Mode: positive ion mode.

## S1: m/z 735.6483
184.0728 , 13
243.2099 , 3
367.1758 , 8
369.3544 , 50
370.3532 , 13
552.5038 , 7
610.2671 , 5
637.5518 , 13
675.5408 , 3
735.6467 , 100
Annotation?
Ion formula probably C49H84NO3+. What was isolated is the M+1 isotope of that ion. RT 9.2 min.

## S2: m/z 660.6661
252.2746 , 3
264.2696 , 38 = C18H34N+
282.2782 , 9 = C18H36NO+
292.2965 , 3
619.5557 , 3
630.6585 , 2 = C43H84NO+ (loss of CH2O)
642.6635 , 10
642.7015 , 3
658.5344 , 2
660.6651 , 100 = C44H86NO2+ precursor
Which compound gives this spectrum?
Composition C44H86NO2+; not identified further. Likely class: Sphingolipids. This scan alone may not settle the call. RT 9.3 min.

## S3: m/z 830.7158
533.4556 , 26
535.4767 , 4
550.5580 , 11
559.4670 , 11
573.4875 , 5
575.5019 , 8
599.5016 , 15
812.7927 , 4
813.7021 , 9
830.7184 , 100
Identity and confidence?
Ion formula probably C52H94NO6+. What was isolated is the M+2 isotope of that ion. RT 9.7 min.

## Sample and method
Source given for the study: Homo sapiens/Rattus norvegicus
Study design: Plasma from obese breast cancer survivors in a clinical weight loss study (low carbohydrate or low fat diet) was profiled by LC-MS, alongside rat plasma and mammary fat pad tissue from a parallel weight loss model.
Sample: method: QTOF positive mode
Project: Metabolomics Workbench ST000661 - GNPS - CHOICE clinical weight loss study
